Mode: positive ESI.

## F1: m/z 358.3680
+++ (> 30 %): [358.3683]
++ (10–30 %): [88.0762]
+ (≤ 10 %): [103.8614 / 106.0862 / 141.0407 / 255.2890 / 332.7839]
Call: Ion formula C22H48NO2+; adduct and structure open. Observed at 440 s.
Chance of each structure: behenic-acid, CCCCCCCCCCCCCCCCCCCCCC(=O)O as [M+NH4]+ 30% | 2-[2-hydroxyethyl(octadecan-2-yl)amino]ethanol, CCCCCCCCCCCCCCCCC(C)N(CCO)CCO as [M+H]+ 3% | something else 67%
Peak assignments: 88.0762 C4H10NO+ | 106.0862 C4H12NO2+ | 358.3683 precursor

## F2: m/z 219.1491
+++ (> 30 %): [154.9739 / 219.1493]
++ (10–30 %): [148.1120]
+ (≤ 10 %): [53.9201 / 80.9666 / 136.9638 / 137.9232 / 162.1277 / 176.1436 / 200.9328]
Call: Ion formula C13H19N2O+; adduct and structure open. This scan alone may not settle the call. Observed at 441 s.

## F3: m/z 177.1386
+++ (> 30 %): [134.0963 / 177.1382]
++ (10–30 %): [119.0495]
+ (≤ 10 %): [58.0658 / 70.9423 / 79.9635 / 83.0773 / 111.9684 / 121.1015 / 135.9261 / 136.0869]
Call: C11H17N2+; most likely C11H16N2 as [M+H]+. No structure assigned. Observed at 446 s.
Chance of each structure for C11H16N2 [M+H]+: 1-(3-Methylphenyl)piperazine, Cc1cccc(N2CCNCC2)c1 20% | 1-(4-methylphenyl)piperazine, Cc1ccc(N2CCNCC2)cc1 5% | Ortho-Methylphenylpiperazine, Cc1ccccc1N1CCNCC1 3% | 1-methyl-3-phenylpiperazine, CN1CCNC(c2ccccc2)C1 3% | something else 69%
Peak assignments: 58.0658 C3H8N+ | 121.1015 C9H13+ (C2H4N2 lost) | 134.0963 C9H12N+ (C2H5N lost) | 177.1382 precursor

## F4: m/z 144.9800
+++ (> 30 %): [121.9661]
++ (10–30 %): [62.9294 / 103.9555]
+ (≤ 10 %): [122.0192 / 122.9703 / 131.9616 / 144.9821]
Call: Reads as inorganic or metal-containing ion. This scan alone may not settle the call. Observed at 447 s.

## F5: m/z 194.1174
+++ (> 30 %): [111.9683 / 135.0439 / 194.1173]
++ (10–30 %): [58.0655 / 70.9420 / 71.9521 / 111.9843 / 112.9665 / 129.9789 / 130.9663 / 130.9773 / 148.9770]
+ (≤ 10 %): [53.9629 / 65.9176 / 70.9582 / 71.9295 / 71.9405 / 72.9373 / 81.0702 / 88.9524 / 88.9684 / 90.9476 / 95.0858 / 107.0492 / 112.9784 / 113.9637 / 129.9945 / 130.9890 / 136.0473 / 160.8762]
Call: C11H16NO2+; most likely C11H16NO2 as [M]+. No structure assigned. Much of the strong signal is not assigned to this ion. Observed at 449 s.

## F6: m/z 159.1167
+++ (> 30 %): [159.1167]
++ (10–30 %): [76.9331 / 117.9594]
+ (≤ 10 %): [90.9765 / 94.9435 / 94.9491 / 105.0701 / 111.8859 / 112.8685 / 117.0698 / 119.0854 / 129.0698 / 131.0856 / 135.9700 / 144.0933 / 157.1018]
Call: Ion formula C12H15+; adduct and structure open. Possibly formed in the source. Observed at 449 s.

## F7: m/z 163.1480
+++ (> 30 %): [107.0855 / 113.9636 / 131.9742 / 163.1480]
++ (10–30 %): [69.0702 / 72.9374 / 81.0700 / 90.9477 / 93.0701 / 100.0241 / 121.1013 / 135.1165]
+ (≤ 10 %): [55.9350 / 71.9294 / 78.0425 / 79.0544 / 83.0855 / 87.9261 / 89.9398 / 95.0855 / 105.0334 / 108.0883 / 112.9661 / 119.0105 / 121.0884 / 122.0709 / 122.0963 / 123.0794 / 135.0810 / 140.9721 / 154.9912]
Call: Ion formula C12H19+; adduct and structure open. This scan alone may not settle the call. Observed at 450 s.

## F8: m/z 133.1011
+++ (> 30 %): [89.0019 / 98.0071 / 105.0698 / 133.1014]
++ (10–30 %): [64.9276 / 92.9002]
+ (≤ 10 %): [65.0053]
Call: Ion formula C10H13+; adduct and structure open. Observed at 452 s.

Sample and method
Organism: Rattus
Acquired on: Q Exactive
Study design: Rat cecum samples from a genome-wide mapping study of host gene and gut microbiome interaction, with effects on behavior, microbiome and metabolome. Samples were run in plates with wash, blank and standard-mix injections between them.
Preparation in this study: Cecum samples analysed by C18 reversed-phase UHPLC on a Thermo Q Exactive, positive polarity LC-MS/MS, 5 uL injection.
Material: cecum
Method: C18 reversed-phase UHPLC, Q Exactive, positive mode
Dataset: SEED - Rat Cecum
Tags: SEED, CMI, rat, cecum
Repository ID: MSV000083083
